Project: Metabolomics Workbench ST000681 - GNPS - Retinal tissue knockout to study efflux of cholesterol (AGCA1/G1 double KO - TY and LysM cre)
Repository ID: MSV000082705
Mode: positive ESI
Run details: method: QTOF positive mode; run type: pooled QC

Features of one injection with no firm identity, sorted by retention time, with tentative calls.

{"title": "F1", "parent_mz": 279.1586, "retention_time_s": 90, "mz_values": [279.1597,205.0864,149.0234,121.0291], "intensity_values": [10.3,17.5,100.0,6.6], "label": ["C16H23O4+ (precursor)","C12H13O3+ (loss of C4H10O)","C8H5O3+","C7H5O2+"]}
Assignment: [M+H]+ of C16H22O4; a weak lead is Dibutyl phthalate, CCCCOC(=O)c1ccccc1C(=O)OCCCC or something close to it. Likely class: Benzene and substituted derivatives. Confidence 0.52.
Candidates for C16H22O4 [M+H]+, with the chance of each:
- Dibutyl phthalate, CCCCOC(=O)c1ccccc1C(=O)OCCCC, p=0.36
- Octyl hydrogen phthalate, CCCCCCCCOC(=O)c1ccccc1C(=O)O, p=0.08
- Butyl isobutyl phthalate, CCCCOC(=O)c1ccccc1C(=O)OCC(C)C, p=0.08
- Diisobutyl phthalate, CC(C)COC(=O)c1ccccc1C(=O)OCC(C)C, p=0.04
- something else, p=0.44

{"title": "F2", "parent_mz": 426.3561, "retention_time_s": 91, "mz_values": [426.3577,314.3419,297.2417,149.0234,85.0287], "intensity_values": [78.5,100.0,4.1,18.0,4.5], "label": ["C25H48NO4+ (precursor)","C20H44NO+","C18H33O3+","","C4H5O2+"]}
Assignment: Tentative composition C25H48NO4+. A better scan would help confirm this. Confidence 0.73.

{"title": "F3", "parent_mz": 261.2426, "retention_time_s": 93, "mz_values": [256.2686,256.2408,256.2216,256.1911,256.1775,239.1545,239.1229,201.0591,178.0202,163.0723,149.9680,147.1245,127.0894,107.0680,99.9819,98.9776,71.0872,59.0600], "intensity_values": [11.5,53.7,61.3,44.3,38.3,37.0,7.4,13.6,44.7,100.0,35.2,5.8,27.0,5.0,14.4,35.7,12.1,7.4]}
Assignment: Small ions: 59.0600 C2H7N2+. No confident formula. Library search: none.

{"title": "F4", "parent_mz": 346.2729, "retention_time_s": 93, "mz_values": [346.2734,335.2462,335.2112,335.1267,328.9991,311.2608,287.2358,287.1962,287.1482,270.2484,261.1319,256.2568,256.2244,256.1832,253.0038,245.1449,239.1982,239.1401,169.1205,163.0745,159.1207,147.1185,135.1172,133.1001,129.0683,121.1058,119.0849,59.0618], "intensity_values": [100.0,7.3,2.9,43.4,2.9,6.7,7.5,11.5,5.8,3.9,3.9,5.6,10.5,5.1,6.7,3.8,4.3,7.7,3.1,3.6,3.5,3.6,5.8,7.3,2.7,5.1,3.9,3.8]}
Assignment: Tentative composition C22H36NO2+. A better scan would help confirm this.

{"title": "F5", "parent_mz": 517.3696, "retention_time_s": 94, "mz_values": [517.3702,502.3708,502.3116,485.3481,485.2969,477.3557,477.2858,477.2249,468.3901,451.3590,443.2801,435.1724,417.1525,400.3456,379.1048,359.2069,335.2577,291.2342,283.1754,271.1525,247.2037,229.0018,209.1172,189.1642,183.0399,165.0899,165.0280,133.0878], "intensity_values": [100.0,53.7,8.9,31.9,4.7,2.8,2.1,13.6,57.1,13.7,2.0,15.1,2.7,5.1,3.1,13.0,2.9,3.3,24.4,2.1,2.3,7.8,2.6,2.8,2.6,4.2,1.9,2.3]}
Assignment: Tentative composition C26H54NaO8+. This ion alone may not settle the call.

{"title": "F6", "parent_mz": 518.3203, "retention_time_s": 94, "mz_values": [518.3223,502.3706,502.3121,485.3489,485.2810,477.2203,468.3887,459.2472,451.3607,435.1661,415.2111,400.3392,381.2983,359.2064,313.2721,283.1775,229.0017,159.0647,146.9803,104.1067], "intensity_values": [100.0,11.5,1.5,5.9,1.1,1.6,9.0,33.0,2.1,3.7,1.3,1.2,2.4,1.9,3.2,3.1,1.2,2.9,2.7,4.2], "label": ["C24H50NNaO7P+ (precursor)","","","","","","","C21H41NaO7P+ (loss of C3H9N)","","","","","","","C19H37O3+","","","C7H11O4+","","C5H14NO+"]}
Assignment: A weak lead: LPC 16:0, C24H50NO7P, [M+Na]+. Confidence 0.65.

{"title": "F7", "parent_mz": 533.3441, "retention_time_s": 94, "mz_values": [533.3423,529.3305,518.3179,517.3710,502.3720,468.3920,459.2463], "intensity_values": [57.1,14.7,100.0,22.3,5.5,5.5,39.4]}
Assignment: Likely formula C26H54O8 ([M+K]+, ion C26H54KO8+). This ion alone may not settle the call. Confidence 0.80.

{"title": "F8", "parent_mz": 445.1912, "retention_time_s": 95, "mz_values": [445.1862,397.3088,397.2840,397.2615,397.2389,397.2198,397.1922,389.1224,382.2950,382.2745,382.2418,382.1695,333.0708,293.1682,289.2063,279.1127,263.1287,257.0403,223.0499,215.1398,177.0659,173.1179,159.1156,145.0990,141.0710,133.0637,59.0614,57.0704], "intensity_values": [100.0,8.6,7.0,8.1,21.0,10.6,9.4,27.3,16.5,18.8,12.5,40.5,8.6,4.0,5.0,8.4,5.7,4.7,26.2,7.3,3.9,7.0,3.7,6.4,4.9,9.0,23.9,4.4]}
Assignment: Small ions: 173.1179 C9H17O3+, 59.0614 C2H7N2+, 57.0704 C4H9+. No confident formula. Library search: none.

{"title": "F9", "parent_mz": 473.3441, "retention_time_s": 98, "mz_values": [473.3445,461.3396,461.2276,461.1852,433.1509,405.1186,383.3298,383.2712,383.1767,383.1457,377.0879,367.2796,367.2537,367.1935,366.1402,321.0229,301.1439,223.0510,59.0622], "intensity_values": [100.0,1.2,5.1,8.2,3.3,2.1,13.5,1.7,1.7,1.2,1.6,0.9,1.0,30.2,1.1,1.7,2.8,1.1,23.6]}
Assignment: Tentative composition C24H50NaO7+. This ion alone may not settle the call.

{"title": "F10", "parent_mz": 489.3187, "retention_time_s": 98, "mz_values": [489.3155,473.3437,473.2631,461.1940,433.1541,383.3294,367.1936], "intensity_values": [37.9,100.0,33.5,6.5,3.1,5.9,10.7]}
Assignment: Tentative composition C29H45O6+. Possibly formed in the source. Much of the strong signal is not assigned to this ion.

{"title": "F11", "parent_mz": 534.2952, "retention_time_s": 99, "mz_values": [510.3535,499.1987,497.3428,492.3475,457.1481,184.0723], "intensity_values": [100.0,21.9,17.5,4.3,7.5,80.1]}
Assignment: Tentative composition C24H50KNO7P+. This ion alone may not settle the call. Much of the strong signal is not assigned to this ion.

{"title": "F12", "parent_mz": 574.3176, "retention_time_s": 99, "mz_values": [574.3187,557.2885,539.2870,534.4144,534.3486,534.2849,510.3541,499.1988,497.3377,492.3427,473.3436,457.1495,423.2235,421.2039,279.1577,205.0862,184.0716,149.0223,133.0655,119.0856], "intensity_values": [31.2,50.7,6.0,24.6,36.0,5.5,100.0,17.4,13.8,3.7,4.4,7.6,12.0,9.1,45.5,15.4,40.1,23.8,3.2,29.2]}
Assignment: Losses from the precursor: NH3 to 557.2885. Small ions: 119.0856 C9H11+. No confident formula. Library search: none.

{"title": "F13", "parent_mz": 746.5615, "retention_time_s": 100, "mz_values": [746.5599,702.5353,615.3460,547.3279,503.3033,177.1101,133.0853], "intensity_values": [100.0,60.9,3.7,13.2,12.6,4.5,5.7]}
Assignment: Tentative composition C37H80NO13+. A better scan would help confirm this.

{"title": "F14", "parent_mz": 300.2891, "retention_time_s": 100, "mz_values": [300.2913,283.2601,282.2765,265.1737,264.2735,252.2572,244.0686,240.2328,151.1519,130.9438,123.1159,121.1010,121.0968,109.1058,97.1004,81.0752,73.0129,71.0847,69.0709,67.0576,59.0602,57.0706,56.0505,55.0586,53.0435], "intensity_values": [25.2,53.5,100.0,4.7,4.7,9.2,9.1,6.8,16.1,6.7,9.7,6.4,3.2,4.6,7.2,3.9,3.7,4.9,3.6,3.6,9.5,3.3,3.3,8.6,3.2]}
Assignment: The ion is C18H38NO2+. A better scan would help confirm this.

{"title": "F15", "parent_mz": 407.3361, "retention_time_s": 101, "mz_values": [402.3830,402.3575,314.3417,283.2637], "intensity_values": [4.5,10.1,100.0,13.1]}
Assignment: Tentative composition C22H47O6+. A better scan would help confirm this.

{"title": "F16", "parent_mz": 658.5089, "retention_time_s": 102, "mz_values": [658.5089,641.4819,549.2874,522.3562,515.1733,512.4144,504.3466,459.2802,415.2576,371.2296,327.2041,309.1908,265.1659,221.1374,184.0732,177.1117,133.0857,89.0606], "intensity_values": [100.0,2.2,7.2,20.5,1.1,5.9,1.6,22.3,1.5,1.0,1.3,0.7,0.7,1.4,2.1,4.7,7.1,1.7], "label": ["C33H72NO11+ (precursor)","C33H69O11+ (loss of NH3)","","","","","","C20H43O11+","","","","","","C10H21O5+","","C8H17O4+","C6H13O3+","C4H9O2+"]}
Assignment: Tentative composition C33H72NO11+. Confidence 0.65.
Candidates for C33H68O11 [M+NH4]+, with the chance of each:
- CCCCCCCCCCCC(C)OCCOCCOCCOCCOCCOCCOCCOCCOCCOCCO, p=0.27
- C13-Alcohol-10-ethoxylate, CCCCCCCCCCCCCOCCOCCOCCOCCOCCOCCOCCOCCOCCOCCO, p=0.11
- something else, p=0.62

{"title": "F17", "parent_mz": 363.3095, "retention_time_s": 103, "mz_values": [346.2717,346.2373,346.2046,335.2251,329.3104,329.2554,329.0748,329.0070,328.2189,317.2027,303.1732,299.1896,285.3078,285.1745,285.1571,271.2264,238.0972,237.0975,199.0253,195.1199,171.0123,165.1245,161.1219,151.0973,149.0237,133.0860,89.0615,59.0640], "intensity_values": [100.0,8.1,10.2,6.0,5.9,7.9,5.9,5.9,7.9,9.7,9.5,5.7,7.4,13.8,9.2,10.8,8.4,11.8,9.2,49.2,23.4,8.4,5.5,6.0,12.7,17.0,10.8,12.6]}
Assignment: Tentative composition C20H43O5+. A better scan would help confirm this.

{"title": "F18", "parent_mz": 380.3357, "retention_time_s": 103, "mz_values": [380.3367,363.3115,346.2744,195.1225,177.1117,151.0974,133.0860,102.1279,89.0605], "intensity_values": [25.5,49.1,5.9,100.0,5.4,4.0,19.1,7.0,12.3], "label": ["C20H46NO5+ (precursor)","C20H43O5+ (loss of NH3)","","C8H19O5+","","","","",""]}
Assignment: Likely 3,6,9,12-Tetraoxatetracosan-1-ol, CCCCCCCCCCCCOCCOCCOCCOCCO or a close isomer (C20H42O5, [M+NH4]+). Likely class: Organooxygen compounds. Confidence 0.79.
Candidates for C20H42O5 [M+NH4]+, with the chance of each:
- 3,6,9,12-Tetraoxatetracosan-1-ol, CCCCCCCCCCCCOCCOCCOCCOCCO, p=0.79
- 2-[2-[2-[2-(3-methylundecoxy)ethoxy]ethoxy]ethoxy]ethanol, CCCCCCCCC(C)CCOCCOCCOCCOCCO, p=0.04
- something else, p=0.17

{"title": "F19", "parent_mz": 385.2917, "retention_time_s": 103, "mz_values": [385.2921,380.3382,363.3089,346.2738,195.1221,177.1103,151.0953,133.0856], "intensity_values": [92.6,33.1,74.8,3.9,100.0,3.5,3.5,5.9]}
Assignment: Likely 3,6,9,12-Tetraoxatetracosan-1-ol, CCCCCCCCCCCCOCCOCCOCCOCCO or a close isomer (C20H42O5, [M+Na]+).
